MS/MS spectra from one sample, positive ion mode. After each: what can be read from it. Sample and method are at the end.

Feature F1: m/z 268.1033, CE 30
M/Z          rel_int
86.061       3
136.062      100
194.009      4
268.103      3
[M+H]+ of C10H13N5O4; best candidate, uncertain: Adenosine, Nc1ncnc2c1ncn2C1OC(CO)C(O)C1O. Estimated probability 0.64. RT 1355 s.
Candidates for C10H13N5O4 [M+H]+, with the chance of each: Adenosine, Nc1ncnc2c1ncn2C1OC(CO)C(O)C1O: 0.64; none of these: 0.36
Peak assignments: 268.103 C10H14N5O4+ precursor; 136.062 C5H6N5+

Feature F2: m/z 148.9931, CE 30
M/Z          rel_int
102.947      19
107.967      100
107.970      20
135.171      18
Reads as inorganic or metal-containing ion. A better scan would help confirm this. Estimated probability 0.78. RT 1359 s.

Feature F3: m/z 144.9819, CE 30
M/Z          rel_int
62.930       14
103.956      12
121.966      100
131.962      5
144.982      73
Reads as inorganic or metal-containing ion. Estimated probability 0.80. RT 1356 s.

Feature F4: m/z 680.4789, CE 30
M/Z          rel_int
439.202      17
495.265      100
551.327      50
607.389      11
Tentatively Tris(2,4-di-tert-butylphenyl)phosphate, CC(C)(C)c1ccc(OP(=O)(Oc2ccc(C(C)(C)C)cc2C(C)(C)C)Oc2ccc(C(C)(C)C)cc2C(C)(C)C)c(C(C)(C)C)c1 or a related isomer (C42H63O4P, [M+NH4]+). Estimated probability 0.63. RT 1359 s.
Candidates for C42H63O4P [M+NH4]+, with the chance of each: Tris(2,4-di-tert-butylphenyl)phosphate, CC(C)(C)c1ccc(OP(=O)(Oc2ccc(C(C)(C)C)cc2C(C)(C)C)Oc2ccc(C(C)(C)C)cc2C(C)(C)C)c(C(C)(C)C)c1: 0.32; none of these: 0.68
Peak assignments: 551.327 C34H48O4P+; 495.265 C30H40O4P+; 439.202 C26H32O4P+

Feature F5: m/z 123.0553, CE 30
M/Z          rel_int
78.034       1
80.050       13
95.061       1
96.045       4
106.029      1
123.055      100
[M+H]+ of C6H6N2O, probably Nicotinamide, NC(=O)c1cccnc1. Estimated probability 0.73. RT 1357 s.
Candidates for C6H6N2O [M+H]+, with the chance of each: Nicotinamide, NC(=O)c1cccnc1: 0.73; none of these: 0.27
Peak assignments: 123.055 C6H7N2O+ precursor; 106.029 C6H4NO+; 96.045 C5H6NO+; 95.061 C5H7N2+; 80.050 C5H6N+; 78.034 C5H4N+

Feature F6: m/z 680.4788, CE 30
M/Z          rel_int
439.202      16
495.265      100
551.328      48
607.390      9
Tentatively Tris(2,4-di-tert-butylphenyl)phosphate, CC(C)(C)c1ccc(OP(=O)(Oc2ccc(C(C)(C)C)cc2C(C)(C)C)Oc2ccc(C(C)(C)C)cc2C(C)(C)C)c(C(C)(C)C)c1 or a related isomer (C42H63O4P, [M+NH4]+). Estimated probability 0.63. RT 1355 s.
Candidates for C42H63O4P [M+NH4]+, with the chance of each: Tris(2,4-di-tert-butylphenyl)phosphate, CC(C)(C)c1ccc(OP(=O)(Oc2ccc(C(C)(C)C)cc2C(C)(C)C)Oc2ccc(C(C)(C)C)cc2C(C)(C)C)c(C(C)(C)C)c1: 0.32; none of these: 0.68
Peak assignments: 607.390 C38H56O4P+; 551.328 C34H48O4P+; 495.265 C30H40O4P+; 439.202 C26H32O4P+

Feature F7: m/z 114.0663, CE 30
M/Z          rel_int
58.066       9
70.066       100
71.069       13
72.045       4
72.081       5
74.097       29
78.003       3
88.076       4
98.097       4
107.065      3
Composition C4H8N3O+; not identified further. A better scan would help confirm this. RT 1354 s.

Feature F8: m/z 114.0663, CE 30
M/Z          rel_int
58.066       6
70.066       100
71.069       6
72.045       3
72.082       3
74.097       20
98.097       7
Composition C4H8N3O+; not identified further. A better scan would help confirm this. RT 1358 s.

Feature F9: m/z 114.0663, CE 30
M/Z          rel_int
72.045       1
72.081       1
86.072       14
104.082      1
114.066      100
[M+H]+ of C4H7N3O; probably Creatinine, CN1CC(=O)NC1=N or a near isomer. Estimated probability 0.71. RT 1358 s.
Candidates, with the chance of each: Creatinine, CN1CC(=O)NC1=N as [M+H]+: 0.36; Creatine, CN(CC(=O)O)C(=N)N as [M+H-H2O]+: 0.05; none of these: 0.59
Peak assignments: 114.066 C4H8N3O+ precursor; 86.072 C3H8N3+; 72.045 C3H6NO+

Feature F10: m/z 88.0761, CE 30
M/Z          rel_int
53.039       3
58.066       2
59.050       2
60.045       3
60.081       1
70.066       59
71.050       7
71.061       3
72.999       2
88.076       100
Ion C4H10NO+, likely [M+H]+ of C4H9NO; structure open. Estimated probability 0.80. RT 1358 s.
Candidates for C4H9NO [M+H]+, with the chance of each: 2-methylazetidin-2-ol, CC1(O)CCN1: 0.04; 3-aminobut-3-en-2-ol, C=C(N)C(C)O: 0.04; 1-imino-2-methylpropan-2-ol, CC(C)(O)C=N: 0.03; none of these: 0.89
Peak assignments: 88.076 C4H10NO+ precursor; 71.050 C4H7O+; 70.066 C4H8N+; 60.045 C2H6NO+; 53.039 C4H5+

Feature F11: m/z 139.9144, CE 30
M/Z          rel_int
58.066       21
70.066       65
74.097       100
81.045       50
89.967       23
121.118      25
Formula: undetermined. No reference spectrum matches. RT 1358 s.

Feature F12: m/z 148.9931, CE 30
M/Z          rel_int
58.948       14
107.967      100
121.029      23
Reads as inorganic or metal-containing ion. A better scan would help confirm this. Estimated probability 0.78. RT 1355 s.

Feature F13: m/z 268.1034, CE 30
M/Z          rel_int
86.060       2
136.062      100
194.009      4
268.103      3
[M+H]+ of C10H13N5O4; best candidate, uncertain: Adenosine, Nc1ncnc2c1ncn2C1OC(CO)C(O)C1O. Estimated probability 0.64. RT 1359 s.
Candidates for C10H13N5O4 [M+H]+, with the chance of each: Adenosine, Nc1ncnc2c1ncn2C1OC(CO)C(O)C1O: 0.64; none of these: 0.36
Peak assignments: 268.103 C10H14N5O4+ precursor; 136.062 C5H6N5+

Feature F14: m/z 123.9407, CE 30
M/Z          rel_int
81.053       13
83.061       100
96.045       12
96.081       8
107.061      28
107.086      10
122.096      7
Formula: undetermined. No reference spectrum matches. RT 1356 s.

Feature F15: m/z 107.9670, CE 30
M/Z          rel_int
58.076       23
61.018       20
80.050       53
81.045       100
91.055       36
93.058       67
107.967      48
Formula: undetermined. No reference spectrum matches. RT 1355 s.

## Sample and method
Species: Mus musculus
Mass spectrometer: Thermo Q Exactive HF-X Orbitrap
Genotype: hepatic Pptc7 knockout
Material: Liver
Treatment: fasting 18 h
Extract: acetonitrile/methanol/water 4/4/2
Method: HILIC positive mode
Sample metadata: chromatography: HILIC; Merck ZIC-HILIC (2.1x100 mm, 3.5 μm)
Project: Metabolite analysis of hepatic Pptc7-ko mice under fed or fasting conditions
